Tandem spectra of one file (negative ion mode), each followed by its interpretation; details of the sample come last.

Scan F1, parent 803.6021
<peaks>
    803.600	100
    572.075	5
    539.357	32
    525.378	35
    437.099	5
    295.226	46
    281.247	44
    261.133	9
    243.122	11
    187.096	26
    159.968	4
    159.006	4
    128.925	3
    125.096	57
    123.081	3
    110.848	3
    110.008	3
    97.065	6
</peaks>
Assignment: Tentative composition C48H83O9-. Retention 319 s. Collision energy 35.
Fragment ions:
m/z 97.065 C6H9O-
m/z 123.081 C8H11O-
m/z 125.096 C8H13O-
m/z 187.096 C9H15O4-
m/z 243.122 C12H19O5-
m/z 261.133 C12H21O6-
m/z 281.247 C18H33O2-
m/z 295.226 C18H31O3-
m/z 525.378 C30H53O7-
m/z 539.357 C30H51O8-
m/z 803.600 C48H83O9- precursor

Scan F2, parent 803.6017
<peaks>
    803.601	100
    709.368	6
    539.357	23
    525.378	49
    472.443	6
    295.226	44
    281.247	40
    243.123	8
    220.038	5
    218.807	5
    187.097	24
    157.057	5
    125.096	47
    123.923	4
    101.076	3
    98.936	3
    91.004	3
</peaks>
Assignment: Tentative composition C48H83O9-. Retention 321 s. Collision energy 35.
Fragment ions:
m/z 91.004 C2H3O4-
m/z 125.096 C8H13O-
m/z 187.097 C9H15O4-
m/z 243.123 C12H19O5-
m/z 281.247 C18H33O2-
m/z 295.226 C18H31O3-
m/z 525.378 C30H53O7-
m/z 539.357 C30H51O8-
m/z 803.601 C48H83O9- precursor

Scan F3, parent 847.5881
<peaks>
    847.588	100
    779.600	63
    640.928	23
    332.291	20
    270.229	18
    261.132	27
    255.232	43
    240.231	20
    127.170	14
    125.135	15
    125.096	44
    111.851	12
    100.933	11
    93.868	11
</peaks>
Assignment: Tentative composition C47H84NaO11-. This ion alone may not settle the call. Retention 312 s. Collision energy 35.
Fragment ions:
m/z 125.096 C8H13O-
m/z 255.232 C16H31O2-
m/z 261.132 C12H21O6-
m/z 847.588 C47H84NaO11- precursor

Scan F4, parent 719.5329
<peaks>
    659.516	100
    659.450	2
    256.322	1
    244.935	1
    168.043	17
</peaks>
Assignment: Tentative composition C38H76N2O8P-. Retention 315 s. Collision energy 35.

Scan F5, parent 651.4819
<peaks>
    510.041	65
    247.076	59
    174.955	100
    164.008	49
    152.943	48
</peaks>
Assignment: Tentative composition C38H67O8-. Some main peaks are unassigned, so the spectrum may be mixed. Retention 319 s. Collision energy 35.

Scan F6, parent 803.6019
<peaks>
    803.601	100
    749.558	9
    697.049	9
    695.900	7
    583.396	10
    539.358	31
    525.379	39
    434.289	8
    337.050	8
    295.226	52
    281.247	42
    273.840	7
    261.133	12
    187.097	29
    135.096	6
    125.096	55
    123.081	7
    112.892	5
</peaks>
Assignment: Tentative composition C48H83O9-. Retention 309 s. Collision energy 35.
Fragment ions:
m/z 123.081 C8H11O-
m/z 125.096 C8H13O-
m/z 187.097 C9H15O4-
m/z 261.133 C12H21O6-
m/z 281.247 C18H33O2-
m/z 295.226 C18H31O3-
m/z 803.601 C48H83O9- precursor

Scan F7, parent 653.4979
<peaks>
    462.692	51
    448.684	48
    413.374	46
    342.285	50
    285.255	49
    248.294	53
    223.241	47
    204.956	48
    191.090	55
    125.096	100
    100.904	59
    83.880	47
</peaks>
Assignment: Tentative composition C38H69O8-. A better scan would help confirm this. Some main peaks are unassigned, so the spectrum may be mixed. Retention 314 s. Collision energy 35.

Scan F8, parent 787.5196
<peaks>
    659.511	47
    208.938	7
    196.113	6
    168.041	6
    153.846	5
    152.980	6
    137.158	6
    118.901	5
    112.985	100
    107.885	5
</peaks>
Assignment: Tentative composition C39H77N2NaO10P-. This ion alone may not settle the call. Retention 321 s. Collision energy 35.
Fragment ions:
m/z 112.985 C2H2NaO4-
m/z 152.980 C4H2NaO5-
m/z 196.113 C14H14N-
m/z 659.511 C36H72N2O6P-

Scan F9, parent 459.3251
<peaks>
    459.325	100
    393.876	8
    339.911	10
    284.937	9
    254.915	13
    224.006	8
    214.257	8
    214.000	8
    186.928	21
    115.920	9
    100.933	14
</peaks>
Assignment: Tentative composition C32H43O2-. This ion alone may not settle the call. Retention 314 s. Collision energy 35.

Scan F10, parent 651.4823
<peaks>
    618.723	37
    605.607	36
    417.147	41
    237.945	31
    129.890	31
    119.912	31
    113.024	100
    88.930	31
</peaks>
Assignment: Tentative composition C38H67O8-. Some main peaks are unassigned, so the spectrum may be mixed. Retention 322 s. Collision energy 35.

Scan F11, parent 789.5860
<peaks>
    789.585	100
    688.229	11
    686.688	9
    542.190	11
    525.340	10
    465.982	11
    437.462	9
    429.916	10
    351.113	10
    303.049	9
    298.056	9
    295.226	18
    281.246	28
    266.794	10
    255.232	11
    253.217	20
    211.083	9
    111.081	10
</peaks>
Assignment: Tentative composition C47H81O9-. A better scan would help confirm this. Retention 315 s. Collision energy 35.

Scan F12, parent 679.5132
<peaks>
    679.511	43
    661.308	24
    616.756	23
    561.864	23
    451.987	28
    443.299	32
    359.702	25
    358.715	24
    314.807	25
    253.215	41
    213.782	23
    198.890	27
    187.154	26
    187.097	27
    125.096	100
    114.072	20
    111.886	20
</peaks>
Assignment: Tentative composition C40H71O8-. Some main peaks are unassigned, so the spectrum may be mixed. Retention 319 s. Collision energy 35.

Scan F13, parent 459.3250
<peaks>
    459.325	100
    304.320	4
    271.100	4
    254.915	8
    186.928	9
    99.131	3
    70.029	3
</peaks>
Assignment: Tentative composition C32H43O2-. This ion alone may not settle the call. Retention 320 s. Collision energy 35.

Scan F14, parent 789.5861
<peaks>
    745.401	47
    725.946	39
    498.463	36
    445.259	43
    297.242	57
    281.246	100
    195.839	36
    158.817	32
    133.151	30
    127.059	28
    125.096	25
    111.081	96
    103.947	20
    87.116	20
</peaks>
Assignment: Tentative composition C47H81O9-. Retention 312 s. Collision energy 35.
Fragment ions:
m/z 111.081 C7H11O-
m/z 125.096 C8H13O-
m/z 281.246 C18H33O2-
m/z 297.242 C18H33O3-

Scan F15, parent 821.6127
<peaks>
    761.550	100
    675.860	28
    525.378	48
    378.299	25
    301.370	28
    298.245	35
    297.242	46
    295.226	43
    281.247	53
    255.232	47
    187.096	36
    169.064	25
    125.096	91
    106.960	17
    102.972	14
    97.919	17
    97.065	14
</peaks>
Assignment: Tentative composition C48H85O10-. A better scan would help confirm this. Retention 313 s. Collision energy 35.
Fragment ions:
m/z 97.065 C6H9O-
m/z 125.096 C8H13O-
m/z 169.064 C12H9O-
m/z 187.096 C9H15O4-
m/z 255.232 C16H31O2-
m/z 281.247 C18H33O2-
m/z 295.226 C18H31O3-
m/z 297.242 C18H33O3-
m/z 525.378 C30H53O7-

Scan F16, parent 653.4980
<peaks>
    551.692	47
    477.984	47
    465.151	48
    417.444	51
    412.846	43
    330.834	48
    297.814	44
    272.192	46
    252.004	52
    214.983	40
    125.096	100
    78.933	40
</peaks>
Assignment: Tentative composition C38H69O8-. Some main peaks are unassigned, so the spectrum may be mixed. Retention 320 s. Collision energy 35.

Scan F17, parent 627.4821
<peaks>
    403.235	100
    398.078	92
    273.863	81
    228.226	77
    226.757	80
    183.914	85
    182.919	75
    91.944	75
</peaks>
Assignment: Tentative composition C36H67O8-. Some main peaks are unassigned, so the spectrum may be mixed. Retention 314 s. Collision energy 35.

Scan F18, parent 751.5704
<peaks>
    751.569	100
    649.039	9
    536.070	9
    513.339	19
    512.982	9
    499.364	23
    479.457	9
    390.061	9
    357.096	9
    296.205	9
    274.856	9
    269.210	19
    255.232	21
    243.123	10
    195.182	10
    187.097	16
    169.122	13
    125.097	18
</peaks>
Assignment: Tentative composition C44H79O9-. Retention 313 s. Collision energy 35.

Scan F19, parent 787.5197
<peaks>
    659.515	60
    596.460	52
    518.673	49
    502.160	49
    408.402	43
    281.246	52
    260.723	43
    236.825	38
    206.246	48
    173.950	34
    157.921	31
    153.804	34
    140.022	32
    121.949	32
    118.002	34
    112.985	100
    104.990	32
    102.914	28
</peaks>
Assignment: Tentative composition C39H77N2NaO10P-. This ion alone may not settle the call. Retention 315 s. Collision energy 35.

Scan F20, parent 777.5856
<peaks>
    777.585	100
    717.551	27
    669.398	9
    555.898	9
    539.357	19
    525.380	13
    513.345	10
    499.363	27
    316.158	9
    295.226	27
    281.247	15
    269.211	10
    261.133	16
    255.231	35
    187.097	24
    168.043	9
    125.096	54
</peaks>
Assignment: Tentative composition C46H81O9-. Retention 318 s. Collision energy 35.
Fragment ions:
m/z 125.096 C8H13O-
m/z 168.043 C8H8O4-•
m/z 187.097 C9H15O4-
m/z 255.231 C16H31O2-
m/z 261.133 C12H21O6-
m/z 269.211 C16H29O3-
m/z 281.247 C18H33O2-
m/z 295.226 C18H31O3-
m/z 499.363 C28H51O7-
m/z 539.357 C30H51O8-
m/z 777.585 C46H81O9- precursor

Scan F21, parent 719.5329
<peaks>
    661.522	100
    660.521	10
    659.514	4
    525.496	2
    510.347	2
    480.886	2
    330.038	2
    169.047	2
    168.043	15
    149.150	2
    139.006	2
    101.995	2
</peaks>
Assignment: Tentative composition C38H76N2O8P-. A better scan would help confirm this. Retention 317 s. Collision energy 35.

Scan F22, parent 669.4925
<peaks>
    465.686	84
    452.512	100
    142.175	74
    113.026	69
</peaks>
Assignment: Tentative composition C38H69O9-. This ion alone may not settle the call. Some main peaks are unassigned, so the spectrum may be mixed. Retention 318 s. Collision energy 35.

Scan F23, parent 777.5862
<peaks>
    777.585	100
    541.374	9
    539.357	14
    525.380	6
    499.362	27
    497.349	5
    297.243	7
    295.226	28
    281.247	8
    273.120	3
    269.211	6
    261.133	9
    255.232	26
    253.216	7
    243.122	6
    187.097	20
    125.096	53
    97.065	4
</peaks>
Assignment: Tentative composition C46H81O9-. Retention 311 s. Collision energy 35.
Fragment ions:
m/z 97.065 C6H9O-
m/z 125.096 C8H13O-
m/z 187.097 C9H15O4-
m/z 243.122 C12H19O5-
m/z 253.216 C16H29O2-
m/z 255.232 C16H31O2-
m/z 261.133 C12H21O6-
m/z 269.211 C16H29O3-
m/z 281.247 C18H33O2-
m/z 295.226 C18H31O3-
m/z 297.243 C18H33O3-
m/z 499.362 C28H51O7-
m/z 539.357 C30H51O8-
m/z 777.585 C46H81O9- precursor

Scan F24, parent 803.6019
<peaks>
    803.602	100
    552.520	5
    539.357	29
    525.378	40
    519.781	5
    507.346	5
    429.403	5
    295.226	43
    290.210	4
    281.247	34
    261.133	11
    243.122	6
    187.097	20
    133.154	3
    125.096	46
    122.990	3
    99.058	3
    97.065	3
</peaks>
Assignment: Tentative composition C48H83O9-. Retention 315 s. Collision energy 35.
Fragment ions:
m/z 97.065 C6H9O-
m/z 125.096 C8H13O-
m/z 187.097 C9H15O4-
m/z 243.122 C12H19O5-
m/z 261.133 C12H21O6-
m/z 281.247 C18H33O2-
m/z 295.226 C18H31O3-
m/z 525.378 C30H53O7-
m/z 539.357 C30H51O8-
m/z 803.602 C48H83O9- precursor

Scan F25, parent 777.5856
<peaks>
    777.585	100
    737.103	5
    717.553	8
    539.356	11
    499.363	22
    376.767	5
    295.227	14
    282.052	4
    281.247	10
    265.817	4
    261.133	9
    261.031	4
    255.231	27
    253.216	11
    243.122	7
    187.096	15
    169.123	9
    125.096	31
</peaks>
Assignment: Tentative composition C46H81O9-. Retention 321 s. Collision energy 35.
Fragment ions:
m/z 125.096 C8H13O-
m/z 169.123 C10H17O2-
m/z 187.096 C9H15O4-
m/z 243.122 C12H19O5-
m/z 253.216 C16H29O2-
m/z 255.231 C16H31O2-
m/z 261.133 C12H21O6-
m/z 281.247 C18H33O2-
m/z 295.227 C18H31O3-
m/z 499.363 C28H51O7-
m/z 539.356 C30H51O8-
m/z 777.585 C46H81O9- precursor

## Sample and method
Source: Homo sapiens
Mass spectrometer: Obitrap ID-X Tribrid
Time: 2-10 days (fresh, pre-placement)
Decomposition stage: Fresh
Clinical group: deceased body donor
Method: HILIC, negative ESI, metabolomics
Material: tibial bone
Title: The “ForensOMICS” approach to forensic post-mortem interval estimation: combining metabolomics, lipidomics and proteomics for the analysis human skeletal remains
